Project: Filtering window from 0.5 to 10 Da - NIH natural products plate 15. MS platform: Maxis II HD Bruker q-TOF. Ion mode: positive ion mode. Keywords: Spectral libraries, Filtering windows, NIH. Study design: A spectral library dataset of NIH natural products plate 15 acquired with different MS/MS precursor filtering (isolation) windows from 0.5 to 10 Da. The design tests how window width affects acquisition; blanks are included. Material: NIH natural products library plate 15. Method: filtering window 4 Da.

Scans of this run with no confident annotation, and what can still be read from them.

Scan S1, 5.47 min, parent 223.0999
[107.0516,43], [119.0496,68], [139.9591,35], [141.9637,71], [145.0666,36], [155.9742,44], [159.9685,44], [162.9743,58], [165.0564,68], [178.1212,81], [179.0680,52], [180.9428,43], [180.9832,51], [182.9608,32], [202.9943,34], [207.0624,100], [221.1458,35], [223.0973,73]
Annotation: No confident match or formula.

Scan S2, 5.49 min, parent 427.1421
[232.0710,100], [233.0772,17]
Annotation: Ion formula probably C21H24NaO8+. Confidence 0.65.
Candidates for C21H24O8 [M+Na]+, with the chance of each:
  Nitidanin, COc1cc(C2Oc3cc(C=CCO)cc(OC)c3OC2CO)cc(OC)c1O: 10%
  COc1cc(C(=O)C(CO)Oc2c(OC)cc(C=CCO)cc2OC)ccc1O: 10%
  not listed: 80%

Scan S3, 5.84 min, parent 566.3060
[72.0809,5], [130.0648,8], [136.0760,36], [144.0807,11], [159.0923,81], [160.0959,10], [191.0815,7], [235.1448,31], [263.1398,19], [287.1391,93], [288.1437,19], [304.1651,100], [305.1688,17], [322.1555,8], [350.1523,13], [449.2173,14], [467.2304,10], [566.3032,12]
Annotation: Low-mass fragments fit 144.0807 C10H10N+, 72.0809 C4H10N+.

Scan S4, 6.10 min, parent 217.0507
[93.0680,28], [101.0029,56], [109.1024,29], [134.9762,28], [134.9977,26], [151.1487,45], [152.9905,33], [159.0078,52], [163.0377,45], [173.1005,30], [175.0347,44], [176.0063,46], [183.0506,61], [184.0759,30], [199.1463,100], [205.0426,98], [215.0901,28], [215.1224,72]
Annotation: Unassigned.

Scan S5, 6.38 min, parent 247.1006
[168.9176,7], [170.9152,3], [186.9279,8], [189.0548,100] [C11H9O3+ (loss of C3H6O)], [190.0577,11], [245.0788,8]
Annotation: C14H15O4+; most likely C14H14O4 as [M+H]+. No structure assigned. Confidence 0.87.
Candidates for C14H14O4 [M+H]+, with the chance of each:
  Diallyl phthalate, C=CCOC(=O)c1ccccc1C(=O)OCC=C: 24%
  bis(prop-2-enyl) benzene-1,4-dicarboxylate, C=CCOC(=O)c1ccc(C(=O)OCC=C)cc1: 3%
  not listed: 73%

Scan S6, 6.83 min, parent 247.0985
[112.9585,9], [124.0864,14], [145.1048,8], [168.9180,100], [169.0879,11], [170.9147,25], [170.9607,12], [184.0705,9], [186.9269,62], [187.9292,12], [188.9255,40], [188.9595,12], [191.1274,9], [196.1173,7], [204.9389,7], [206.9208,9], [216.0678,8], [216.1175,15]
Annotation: Not annotated.

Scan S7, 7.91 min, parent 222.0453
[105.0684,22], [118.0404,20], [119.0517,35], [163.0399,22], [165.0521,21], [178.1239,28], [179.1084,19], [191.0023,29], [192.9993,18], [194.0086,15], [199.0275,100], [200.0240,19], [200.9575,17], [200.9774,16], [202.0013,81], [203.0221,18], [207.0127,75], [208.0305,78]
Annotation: Mass differences fit CH5N to 191.0023.

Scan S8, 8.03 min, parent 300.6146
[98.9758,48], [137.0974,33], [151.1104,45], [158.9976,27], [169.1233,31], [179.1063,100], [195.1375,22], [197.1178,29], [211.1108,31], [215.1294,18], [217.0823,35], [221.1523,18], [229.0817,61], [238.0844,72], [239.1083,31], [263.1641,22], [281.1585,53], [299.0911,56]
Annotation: Unknown.

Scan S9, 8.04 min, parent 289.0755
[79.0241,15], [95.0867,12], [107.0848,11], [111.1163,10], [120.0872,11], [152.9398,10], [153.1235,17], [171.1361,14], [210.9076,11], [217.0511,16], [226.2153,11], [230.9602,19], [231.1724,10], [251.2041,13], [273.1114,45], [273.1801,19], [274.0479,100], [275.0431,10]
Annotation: Low-mass fragments fit 111.1163 C8H15+, 95.0867 C7H11+.

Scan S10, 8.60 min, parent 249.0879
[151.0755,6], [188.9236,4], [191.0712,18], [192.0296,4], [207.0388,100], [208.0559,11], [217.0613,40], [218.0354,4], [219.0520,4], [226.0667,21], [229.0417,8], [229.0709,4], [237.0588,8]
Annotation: Mass differences fit CH4O to 217.0613, C3H6 to 207.0388. Tentative formulas, best first: C12H13N2O4+ (50% of fragment height). The first would be C12H12N2O4 as [M+H]+. Under C12H13N2O4+: fragments: 217.0613 C11H9N2O3+, 207.0388 C9H7N2O4+, 192.0296 C9H6NO4+, 191.0712 C11H11O3+, 151.0755 C9H11O2+.

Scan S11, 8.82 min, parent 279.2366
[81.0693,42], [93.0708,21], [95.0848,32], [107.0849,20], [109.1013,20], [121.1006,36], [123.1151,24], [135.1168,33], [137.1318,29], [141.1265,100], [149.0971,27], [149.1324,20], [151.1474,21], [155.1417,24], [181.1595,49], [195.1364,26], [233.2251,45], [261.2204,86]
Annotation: Unknown.

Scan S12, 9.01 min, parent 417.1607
[117.0551,8] [C5H9O3+], [195.0661,73] [C10H11O4+], [196.0672,8], [206.0552,5], [221.0802,100] [C12H13O4+], [222.0848,12], [249.0784,15], [369.1284,4], [389.1593,69] [C21H25O7+ (loss of CO)], [390.1627,12]
Annotation: Ion formula probably C22H25O8+. Confidence 0.80.

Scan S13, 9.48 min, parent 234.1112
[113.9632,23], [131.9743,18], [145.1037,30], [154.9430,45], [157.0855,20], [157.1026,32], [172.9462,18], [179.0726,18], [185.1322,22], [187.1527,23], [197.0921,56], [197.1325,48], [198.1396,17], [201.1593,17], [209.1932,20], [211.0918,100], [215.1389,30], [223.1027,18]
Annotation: Unassigned.

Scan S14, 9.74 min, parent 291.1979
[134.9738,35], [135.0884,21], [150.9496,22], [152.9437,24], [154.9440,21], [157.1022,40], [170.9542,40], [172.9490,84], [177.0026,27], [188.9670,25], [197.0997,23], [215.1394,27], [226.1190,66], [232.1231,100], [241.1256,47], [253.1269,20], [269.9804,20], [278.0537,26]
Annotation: Mass differences fit C3H9N to 232.1231. Low-mass fragments fit 157.1022 C12H13+.

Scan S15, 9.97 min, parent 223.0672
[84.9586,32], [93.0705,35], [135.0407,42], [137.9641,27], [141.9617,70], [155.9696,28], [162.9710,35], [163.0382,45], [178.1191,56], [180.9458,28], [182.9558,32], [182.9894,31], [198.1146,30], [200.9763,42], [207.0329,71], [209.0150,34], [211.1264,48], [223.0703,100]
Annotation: Unassigned.

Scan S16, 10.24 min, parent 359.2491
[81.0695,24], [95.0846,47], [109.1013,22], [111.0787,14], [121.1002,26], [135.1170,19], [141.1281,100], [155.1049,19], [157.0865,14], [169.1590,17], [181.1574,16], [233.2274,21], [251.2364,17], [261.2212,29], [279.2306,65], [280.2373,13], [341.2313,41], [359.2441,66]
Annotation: Low-mass fragments fit 135.1170 C10H15+, 109.1013 C8H13+.

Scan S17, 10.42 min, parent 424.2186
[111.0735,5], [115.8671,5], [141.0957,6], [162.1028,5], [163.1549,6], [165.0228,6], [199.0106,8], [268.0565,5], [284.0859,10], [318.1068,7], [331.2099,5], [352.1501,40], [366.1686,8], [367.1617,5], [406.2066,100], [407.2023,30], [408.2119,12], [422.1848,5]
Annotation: Mass differences fit H2O to 406.2066. Low-mass fragments fit 163.1549 C6H19N4O+.

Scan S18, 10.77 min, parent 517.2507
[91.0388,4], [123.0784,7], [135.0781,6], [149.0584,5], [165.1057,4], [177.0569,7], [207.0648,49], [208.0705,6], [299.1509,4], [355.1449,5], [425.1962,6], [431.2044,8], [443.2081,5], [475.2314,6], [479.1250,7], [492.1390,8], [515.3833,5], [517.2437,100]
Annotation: Low-mass fragments fit 91.0388 C3H7O3+.

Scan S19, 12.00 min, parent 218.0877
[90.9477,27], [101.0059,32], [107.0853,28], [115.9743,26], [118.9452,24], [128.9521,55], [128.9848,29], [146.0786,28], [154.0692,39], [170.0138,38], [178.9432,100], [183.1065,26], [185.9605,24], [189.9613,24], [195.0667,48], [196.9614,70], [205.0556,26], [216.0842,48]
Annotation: No confident match or formula.

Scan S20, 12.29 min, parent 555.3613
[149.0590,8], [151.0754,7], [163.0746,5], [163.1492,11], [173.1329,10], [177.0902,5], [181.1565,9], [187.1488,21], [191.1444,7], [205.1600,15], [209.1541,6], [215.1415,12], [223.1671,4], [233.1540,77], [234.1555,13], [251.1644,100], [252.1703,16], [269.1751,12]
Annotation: Low-mass fragments fit 173.1329 C13H17+, 163.1492 C12H19+.

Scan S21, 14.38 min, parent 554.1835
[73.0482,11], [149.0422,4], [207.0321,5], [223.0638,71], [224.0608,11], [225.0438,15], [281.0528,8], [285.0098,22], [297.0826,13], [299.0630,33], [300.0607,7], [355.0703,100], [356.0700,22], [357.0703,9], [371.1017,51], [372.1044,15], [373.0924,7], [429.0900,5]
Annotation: Likely siloxane background ion. Confidence 0.95.

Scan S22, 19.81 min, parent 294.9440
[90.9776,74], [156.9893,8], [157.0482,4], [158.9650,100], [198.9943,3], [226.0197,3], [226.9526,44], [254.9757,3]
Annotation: Likely salt cluster ion: C4O4F6Na3+. Confidence 0.97.
